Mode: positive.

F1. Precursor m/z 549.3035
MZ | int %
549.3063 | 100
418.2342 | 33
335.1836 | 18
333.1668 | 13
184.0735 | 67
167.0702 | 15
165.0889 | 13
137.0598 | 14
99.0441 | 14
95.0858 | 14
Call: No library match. Formula: undetermined. Fragments with one fitting formula: 99.0441 C5H7O2+, 95.0858 C7H11+. RT 4.4 min.

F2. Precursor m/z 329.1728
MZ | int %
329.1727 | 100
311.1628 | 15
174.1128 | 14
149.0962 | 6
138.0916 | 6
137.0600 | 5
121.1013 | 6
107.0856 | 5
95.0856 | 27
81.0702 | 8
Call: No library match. Formula: undetermined. Mass differences fit H2O to 311.1628. Fragments with one fitting formula: 174.1128 C8H16NO3+, 149.0962 C10H13O+, 138.0916 C8H12NO+, 137.0600 C8H9O2+, 107.0856 C8H11+, 95.0856 C7H11+, 81.0702 C6H9+. RT 4.4 min.

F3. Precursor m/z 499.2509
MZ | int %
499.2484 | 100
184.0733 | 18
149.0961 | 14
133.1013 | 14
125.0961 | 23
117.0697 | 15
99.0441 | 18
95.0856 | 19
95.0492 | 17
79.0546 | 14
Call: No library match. Ranked ion formulas (unconfirmed): C23H40NaO10+, score 0.36. Fragments with one fitting formula: 149.0961 C10H13O+, 133.1013 C10H13+, 117.0697 C9H9+, 99.0441 C5H7O2+, 95.0856 C7H11+, 95.0492 C6H7O+, 79.0546 C6H7+. RT 4.5 min.

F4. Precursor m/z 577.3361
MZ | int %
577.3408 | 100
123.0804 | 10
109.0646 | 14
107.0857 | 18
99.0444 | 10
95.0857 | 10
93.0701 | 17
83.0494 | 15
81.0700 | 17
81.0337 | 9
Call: Tentative composition C32H49O9+. Estimated probability 0.84. RT 4.5 min.
Peak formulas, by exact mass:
577.3408 C32H49O9+ precursor
123.0804 C8H11O+
109.0646 C7H9O+
107.0857 C8H11+
99.0444 C5H7O2+
95.0857 C7H11+
93.0701 C7H9+
83.0494 C5H7O+
81.0700 C6H9+
81.0337 C5H5O+

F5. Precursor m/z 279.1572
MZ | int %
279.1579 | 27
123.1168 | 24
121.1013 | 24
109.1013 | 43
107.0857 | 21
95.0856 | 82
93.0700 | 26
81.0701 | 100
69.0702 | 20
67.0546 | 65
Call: Tentative composition C14H24NaO4+. Estimated probability 0.59. RT 4.5 min.
Peak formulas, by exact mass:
279.1579 C14H24NaO4+ precursor
123.1168 C9H15+ (loss of C5H9NaO4)
109.1013 C8H13+ (loss of C6H11NaO4)
107.0857 C8H11+ (loss of C6H13NaO4)
95.0856 C7H11+ (loss of C7H13NaO4)
93.0700 C7H9+ (loss of C7H15NaO4)
81.0701 C6H9+ (loss of C8H15NaO4)
69.0702 C5H9+
67.0546 C5H7+

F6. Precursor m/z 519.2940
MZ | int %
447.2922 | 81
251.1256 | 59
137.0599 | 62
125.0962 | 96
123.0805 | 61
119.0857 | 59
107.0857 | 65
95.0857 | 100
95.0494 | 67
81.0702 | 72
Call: Tentative composition C27H44NaO8+. A better scan would help confirm this. Estimated probability 0.73. RT 4.6 min.
Peak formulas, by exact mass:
251.1256 C12H20NaO4+
137.0599 C8H9O2+
123.0805 C8H11O+
119.0857 C9H11+
107.0857 C8H11+
95.0857 C7H11+
95.0494 C6H7O+
81.0702 C6H9+
Possible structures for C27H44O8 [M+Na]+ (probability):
5% muristerone a, CC(C)CCC(O)C(C)(O)C1CCC2(O)C3=CC(=O)C4(O)CC(O)C(O)CC4(C)C3C(O)CC12C
4% CC(C)(O)CCC(O)C(C)(O)C1CCC2(O)C3=CC(=O)C4(O)CC(O)C(O)CC4(C)C3CCC12C
4% Turkesterone, CC(C)(O)CCC(O)C(C)(O)C1CCC2(O)C3=CC(=O)C4CC(O)C(O)CC4(C)C3C(O)CC12C
87% none of these

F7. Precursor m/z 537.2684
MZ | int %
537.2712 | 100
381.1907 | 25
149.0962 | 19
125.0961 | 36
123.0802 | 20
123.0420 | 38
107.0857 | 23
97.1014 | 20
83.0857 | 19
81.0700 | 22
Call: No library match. Formula: undetermined. Fragments with one fitting formula: 149.0962 C10H13O+, 123.0802 C8H11O+, 107.0857 C8H11+, 97.1014 C7H13+, 83.0857 C6H11+, 81.0700 C6H9+. RT 4.6 min.

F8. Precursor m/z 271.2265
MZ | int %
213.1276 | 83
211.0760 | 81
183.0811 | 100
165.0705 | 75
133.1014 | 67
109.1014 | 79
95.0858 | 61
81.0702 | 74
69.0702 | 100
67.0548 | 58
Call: Composition C16H31O3+; not identified further. A better scan would help confirm this. Estimated probability 0.97. RT 4.6 min.
Peak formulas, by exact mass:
133.1014 C10H13+ (loss of C6H18O3)
109.1014 C8H13+ (loss of C8H18O3)
95.0858 C7H11+ (loss of C9H20O3)
81.0702 C6H9+ (loss of C10H22O3)
69.0702 C5H9+
67.0548 C5H7+

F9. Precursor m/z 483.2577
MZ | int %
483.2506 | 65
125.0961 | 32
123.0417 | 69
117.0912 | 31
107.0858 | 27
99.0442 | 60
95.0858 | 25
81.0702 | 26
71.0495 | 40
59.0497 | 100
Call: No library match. Ranked ion formulas (unconfirmed): C23H40NaO9+, score 0.08. Fragments with one fitting formula: 117.0912 C6H13O2+, 107.0858 C8H11+, 99.0442 C5H7O2+, 95.0858 C7H11+, 81.0702 C6H9+, 71.0495 C4H7O+, 59.0497 C3H7O+. RT 4.7 min.

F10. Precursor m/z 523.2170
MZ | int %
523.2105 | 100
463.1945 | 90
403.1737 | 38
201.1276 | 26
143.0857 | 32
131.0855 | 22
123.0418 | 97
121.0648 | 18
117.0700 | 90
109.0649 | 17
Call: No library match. Formula: undetermined. Fragments with one fitting formula: 143.0857 C11H11+, 131.0855 C10H11+, 121.0648 C8H9O+, 117.0700 C9H9+, 109.0649 C7H9O+. RT 4.7 min.

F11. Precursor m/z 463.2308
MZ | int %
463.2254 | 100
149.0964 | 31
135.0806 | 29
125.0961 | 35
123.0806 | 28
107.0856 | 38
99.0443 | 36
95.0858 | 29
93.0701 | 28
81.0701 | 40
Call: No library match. Ranked ion formulas (unconfirmed): C25H35O8+, score 0.27. Fragments with one fitting formula: 149.0964 C10H13O+, 135.0806 C9H11O+, 123.0806 C8H11O+, 107.0856 C8H11+, 99.0443 C5H7O2+, 95.0858 C7H11+, 93.0701 C7H9+, 81.0701 C6H9+. RT 4.7 min.

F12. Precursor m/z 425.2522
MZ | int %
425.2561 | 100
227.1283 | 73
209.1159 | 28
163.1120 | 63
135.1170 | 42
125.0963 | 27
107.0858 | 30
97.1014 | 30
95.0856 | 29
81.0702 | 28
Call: Likely formula C23H36O7 ([M+H]+, ion C23H37O7+). Estimated probability 0.76. RT 4.8 min.
Peak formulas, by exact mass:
425.2561 C23H37O7+ precursor
227.1283 C12H19O4+ (loss of C11H18O3)
163.1120 C11H15O+
135.1170 C10H15+
107.0858 C8H11+
97.1014 C7H13+
95.0856 C7H11+
81.0702 C6H9+

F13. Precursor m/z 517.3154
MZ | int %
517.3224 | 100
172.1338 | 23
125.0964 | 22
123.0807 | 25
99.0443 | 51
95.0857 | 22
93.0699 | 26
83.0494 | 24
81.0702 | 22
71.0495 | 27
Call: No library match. Formula: undetermined. Fragments with one fitting formula: 172.1338 C9H18NO2+, 123.0807 C8H11O+, 99.0443 C5H7O2+, 95.0857 C7H11+, 93.0699 C7H9+, 83.0494 C5H7O+, 81.0702 C6H9+, 71.0495 C4H7O+. RT 4.8 min.

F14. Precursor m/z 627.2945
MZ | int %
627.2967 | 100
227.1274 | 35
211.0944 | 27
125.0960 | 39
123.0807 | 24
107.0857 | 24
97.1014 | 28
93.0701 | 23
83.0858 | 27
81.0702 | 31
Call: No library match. Formula: undetermined. Fragments with one fitting formula: 123.0807 C8H11O+, 107.0857 C8H11+, 97.1014 C7H13+, 93.0701 C7H9+, 83.0858 C6H11+, 81.0702 C6H9+. RT 4.8 min.

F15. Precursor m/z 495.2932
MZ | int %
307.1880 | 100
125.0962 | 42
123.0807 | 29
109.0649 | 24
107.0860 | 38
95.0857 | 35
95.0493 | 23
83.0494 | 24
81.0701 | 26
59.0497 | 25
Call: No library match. Formula: undetermined. Fragments with one fitting formula: 123.0807 C8H11O+, 109.0649 C7H9O+, 107.0860 C8H11+, 95.0857 C7H11+, 95.0493 C6H7O+, 83.0494 C5H7O+, 81.0701 C6H9+, 59.0497 C3H7O+. RT 4.8 min.

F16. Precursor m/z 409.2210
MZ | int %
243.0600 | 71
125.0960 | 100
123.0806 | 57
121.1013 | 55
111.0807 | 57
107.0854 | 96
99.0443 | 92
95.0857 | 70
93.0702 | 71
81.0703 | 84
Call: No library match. Ranked ion formulas (unconfirmed): C22H33O7+, score 0.37. Fragments with one fitting formula: 123.0806 C8H11O+, 111.0807 C7H11O+, 107.0854 C8H11+, 99.0443 C5H7O2+, 95.0857 C7H11+, 93.0702 C7H9+, 81.0703 C6H9+. RT 4.9 min.

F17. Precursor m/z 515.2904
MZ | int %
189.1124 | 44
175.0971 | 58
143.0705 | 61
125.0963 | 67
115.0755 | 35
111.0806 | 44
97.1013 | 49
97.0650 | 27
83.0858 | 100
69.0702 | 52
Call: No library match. Ranked ion formulas (unconfirmed): C32H39N2O4+, score 0.49. Fragments with one fitting formula: 143.0705 C7H11O3+, 115.0755 C6H11O2+, 111.0806 C7H11O+, 97.1013 C7H13+, 97.0650 C6H9O+, 83.0858 C6H11+, 69.0702 C5H9+. RT 4.9 min.

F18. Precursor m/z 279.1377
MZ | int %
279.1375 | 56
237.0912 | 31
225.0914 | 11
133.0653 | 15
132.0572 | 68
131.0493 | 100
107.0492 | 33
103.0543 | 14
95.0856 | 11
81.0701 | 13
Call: Tentative composition C19H19O2+. Estimated probability 0.68. RT 4.9 min.
Peak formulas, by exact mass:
279.1375 C19H19O2+ precursor
237.0912 C16H13O2+ (loss of C3H6)
225.0914 C15H13O2+ (loss of C4H6)
133.0653 C9H9O+ (loss of C10H10O)
132.0572 C9H8O+•
131.0493 C9H7O+ (loss of C10H12O)
107.0492 C7H7O+ (loss of C12H12O)
103.0543 C8H7+ (loss of C11H12O2)
95.0856 C7H11+ (loss of C12H8O2)
81.0701 C6H9+ (loss of C13H10O2)

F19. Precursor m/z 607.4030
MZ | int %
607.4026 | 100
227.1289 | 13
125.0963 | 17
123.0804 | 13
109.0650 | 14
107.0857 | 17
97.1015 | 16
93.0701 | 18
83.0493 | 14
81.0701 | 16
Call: Likely formula C29H60O11 ([M+Na]+, ion C29H60NaO11+). This ion alone may not settle the call. Estimated probability 0.76. RT 4.9 min.
Peak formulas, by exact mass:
607.4026 C29H60NaO11+ precursor
227.1289 C12H19O4+
123.0804 C8H11O+
109.0650 C7H9O+
107.0857 C8H11+
97.1015 C7H13+
93.0701 C7H9+
83.0493 C5H7O+
81.0701 C6H9+

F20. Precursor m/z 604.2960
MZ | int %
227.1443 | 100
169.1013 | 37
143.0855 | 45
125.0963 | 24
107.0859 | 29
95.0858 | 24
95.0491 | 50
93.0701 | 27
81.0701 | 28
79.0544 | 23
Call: Likely formula C28H42O13 ([M+NH4]+, ion C28H46NO13+). Estimated probability 0.95. RT 5.0 min.
Peak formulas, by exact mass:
169.1013 C13H13+
143.0855 C11H11+
107.0859 C8H11+
95.0858 C7H11+
95.0491 C6H7O+
93.0701 C7H9+
81.0701 C6H9+
79.0544 C6H7+

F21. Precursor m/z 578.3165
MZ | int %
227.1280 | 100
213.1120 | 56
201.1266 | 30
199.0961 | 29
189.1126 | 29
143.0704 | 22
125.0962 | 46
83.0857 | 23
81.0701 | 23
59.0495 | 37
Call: Tentative composition C27H48NO12+. RT 5.0 min.
Peak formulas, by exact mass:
227.1280 C12H19O4+
213.1120 C11H17O4+
201.1266 C14H17O+
199.0961 C10H15O4+
189.1126 C9H17O4+
143.0704 C7H11O3+
83.0857 C6H11+
81.0701 C6H9+
59.0495 C3H7O+

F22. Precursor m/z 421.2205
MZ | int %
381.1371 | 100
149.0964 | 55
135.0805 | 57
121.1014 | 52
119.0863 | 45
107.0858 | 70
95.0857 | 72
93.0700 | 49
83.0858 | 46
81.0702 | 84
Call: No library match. Formula: undetermined. Fragments with one fitting formula: 149.0964 C10H13O+, 135.0805 C9H11O+, 119.0863 C9H11+, 107.0858 C8H11+, 95.0857 C7H11+, 93.0700 C7H9+, 83.0858 C6H11+, 81.0702 C6H9+. RT 5.1 min.

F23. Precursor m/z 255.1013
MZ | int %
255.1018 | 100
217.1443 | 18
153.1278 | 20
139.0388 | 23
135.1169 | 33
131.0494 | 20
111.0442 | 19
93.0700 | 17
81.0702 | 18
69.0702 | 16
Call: Tentative composition C16H15O3+. Estimated probability 0.85. RT 5.1 min.
Peak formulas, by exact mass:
255.1018 C16H15O3+ precursor
139.0388 C7H7O3+ (loss of C9H8)
131.0494 C9H7O+ (loss of C7H8O2)
111.0442 C6H7O2+ (loss of C10H8O)
93.0700 C7H9+ (loss of C9H6O3)
81.0702 C6H9+ (loss of C10H6O3)
69.0702 C5H9+ (loss of C11H6O3)

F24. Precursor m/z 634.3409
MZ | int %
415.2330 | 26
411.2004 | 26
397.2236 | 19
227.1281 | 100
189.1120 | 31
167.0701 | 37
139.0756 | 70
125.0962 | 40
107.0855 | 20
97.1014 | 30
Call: Tentative composition C30H52NO13+. Estimated probability 0.69. RT 5.1 min.
Peak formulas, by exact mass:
415.2330 C21H35O8+
411.2004 C21H31O8+
397.2236 C21H33O7+
227.1281 C12H19O4+
189.1120 C9H17O4+
167.0701 C9H11O3+
139.0756 C8H11O2+
107.0855 C8H11+
97.1014 C7H13+

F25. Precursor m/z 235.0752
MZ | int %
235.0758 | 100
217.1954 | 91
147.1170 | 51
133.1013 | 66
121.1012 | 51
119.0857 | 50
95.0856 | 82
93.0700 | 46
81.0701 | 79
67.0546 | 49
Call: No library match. Formula: undetermined. Fragments with one fitting formula: 95.0856 C7H11+, 93.0700 C7H9+, 81.0701 C6H9+, 67.0546 C5H7+. RT 5.1 min.

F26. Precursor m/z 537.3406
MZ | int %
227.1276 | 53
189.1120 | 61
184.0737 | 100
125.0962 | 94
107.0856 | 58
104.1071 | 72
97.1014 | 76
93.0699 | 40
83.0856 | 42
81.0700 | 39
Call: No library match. Formula: undetermined. Fragments with one fitting formula: 107.0856 C8H11+, 104.1071 C5H14NO+, 97.1014 C7H13+, 93.0699 C7H9+, 83.0856 C6H11+, 81.0700 C6H9+. RT 5.1 min.

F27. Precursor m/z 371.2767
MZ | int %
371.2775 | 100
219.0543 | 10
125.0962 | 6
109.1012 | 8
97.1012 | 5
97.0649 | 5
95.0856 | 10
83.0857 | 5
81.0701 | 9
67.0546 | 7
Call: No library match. Formula: undetermined. Fragments with one fitting formula: 109.1012 C8H13+, 97.1012 C7H13+, 97.0649 C6H9O+, 95.0856 C7H11+, 83.0857 C6H11+, 81.0701 C6H9+, 67.0546 C5H7+. RT 5.1 min.

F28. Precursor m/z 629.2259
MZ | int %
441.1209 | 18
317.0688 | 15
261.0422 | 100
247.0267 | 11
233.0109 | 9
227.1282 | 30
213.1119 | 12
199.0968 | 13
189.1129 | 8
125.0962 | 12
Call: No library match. Ranked ion formulas (unconfirmed): C36H34N2NaO7+, score 0.08. RT 5.2 min.

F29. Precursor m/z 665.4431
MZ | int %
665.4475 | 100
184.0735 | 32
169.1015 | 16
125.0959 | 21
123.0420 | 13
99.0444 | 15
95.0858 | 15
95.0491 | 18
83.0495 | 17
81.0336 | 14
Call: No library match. Formula: undetermined. Fragments with one fitting formula: 169.1015 C13H13+, 99.0444 C5H7O2+, 95.0858 C7H11+, 95.0491 C6H7O+, 83.0495 C5H7O+, 81.0336 C5H5O+. RT 5.2 min.

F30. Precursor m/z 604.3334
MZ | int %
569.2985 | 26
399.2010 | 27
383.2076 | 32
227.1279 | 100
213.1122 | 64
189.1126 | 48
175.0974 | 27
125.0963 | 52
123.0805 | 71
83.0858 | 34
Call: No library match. Ranked ion formulas (unconfirmed): C29H50NO12+, score 0.59. Assuming C29H50NO12+: peaks explained: 399.2010 C20H31O8+, 383.2076 C20H31O7+, 227.1279 C12H19O4+, 213.1122 C11H17O4+, 189.1126 C9H17O4+, 175.0974 C8H15O4+, 123.0805 C8H11O+, 83.0858 C6H11+. Mass differences fit H2O + NH3 to 569.2985. RT 5.3 min.

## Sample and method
MS platform: Q Exactive
Run type: blank
Method: C18 RP-UHPLC Q Exactive positive
Title: Mass Spectrometric Assessment of Swabs Used for Sample Collection
